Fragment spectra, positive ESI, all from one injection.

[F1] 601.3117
msms = [(179.064, 19), (259.033, 26), (315.097, 59), (316.098, 12), (443.181, 10, "C19H33NaO8P+"), (471.176, 22, "C20H33NaO9P+"), (499.242, 24), (501.255, 14), (527.238, 39, "C24H41NaO9P+"), (528.244, 17), (545.249, 34, "C24H43NaO10P+"), (546.255, 19), (599.411, 131), (601.312, 999, "C28H51NaO10P+ (precursor)")]
Annotation: C28H51NaO10P+; most likely C28H51O10P as [M+Na]+. No structure assigned. A better scan would help confirm this. Confidence 0.78. RT 317 s.

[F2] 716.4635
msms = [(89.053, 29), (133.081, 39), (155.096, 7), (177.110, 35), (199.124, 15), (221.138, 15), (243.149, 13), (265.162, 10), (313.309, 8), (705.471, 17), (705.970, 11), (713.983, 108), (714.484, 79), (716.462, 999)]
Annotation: Ion formula probably C34H70NO12S+. A better scan would help confirm this. RT 324 s.

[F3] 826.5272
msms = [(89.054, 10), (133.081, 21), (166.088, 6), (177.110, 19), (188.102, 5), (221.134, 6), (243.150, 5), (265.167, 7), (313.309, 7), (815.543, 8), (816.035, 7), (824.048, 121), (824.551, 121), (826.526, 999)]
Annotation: Ion formula probably C46H78NNaO8P+. This ion alone may not settle the call. RT 321 s.

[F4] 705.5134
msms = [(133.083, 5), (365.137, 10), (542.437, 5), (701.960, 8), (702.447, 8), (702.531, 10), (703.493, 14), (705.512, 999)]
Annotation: Ion formula probably C36H74NaO11+. This ion alone may not settle the call. RT 338 s.

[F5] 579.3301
msms = [(180.987, 425, "C4H6O6P+"), (234.998, 201, "C7H8O7P+"), (237.052, 179), (262.993, 999, "C8H8O8P+"), (293.114, 142), (319.057, 334), (375.121, 247), (393.131, 177, "C16H26O9P+"), (449.193, 803, "C20H34O9P+"), (450.198, 164), (505.256, 524, "C24H42O9P+"), (506.258, 149), (523.267, 299, "C24H44O10P+"), (579.330, 820, "C28H52O10P+ (precursor)")]
Annotation: Ion formula probably C28H52O10P+. Confidence 0.67. RT 318 s.

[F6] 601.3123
msms = [(89.053, 11), (133.081, 21), (179.066, 16, "C8H12NaO3+"), (259.034, 31), (315.096, 72), (471.175, 20, "C20H33NaO9P+"), (499.246, 25), (501.258, 17), (527.238, 62, "C24H41NaO9P+"), (528.243, 16), (545.250, 68, "C24H43NaO10P+"), (546.245, 15), (599.412, 122), (601.311, 999, "C28H51NaO10P+ (precursor)")]
Annotation: C28H51NaO10P+; most likely C28H51O10P as [M+Na]+. No structure assigned. A better scan would help confirm this. Confidence 0.78. RT 318 s.

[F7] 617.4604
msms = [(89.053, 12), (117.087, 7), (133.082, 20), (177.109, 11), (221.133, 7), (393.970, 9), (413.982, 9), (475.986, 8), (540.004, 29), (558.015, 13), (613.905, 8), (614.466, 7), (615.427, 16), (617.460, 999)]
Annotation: Ion formula C32H66NaO9+; adduct and structure open. This ion alone may not settle the call. RT 338 s.

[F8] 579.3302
msms = [(133.082, 207), (180.987, 419, "C4H6O6P+"), (234.999, 159), (237.051, 209, "C8H14O6P+"), (244.983, 161, "C8H6O7P+"), (262.994, 978), (319.058, 337), (375.120, 251), (393.131, 205, "C16H26O9P+"), (449.194, 820, "C20H34O9P+"), (450.198, 180), (505.257, 513, "C24H42O9P+"), (523.267, 227, "C24H44O10P+"), (579.330, 999, "C28H52O10P+ (precursor)")]
Annotation: Ion formula probably C28H52O10P+. Confidence 0.67. RT 319 s.

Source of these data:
Species: Homo sapiens
Instrument: maXis
Material: skin
Clinical group: healthy
Data set: DrugMetabolism
MassIVE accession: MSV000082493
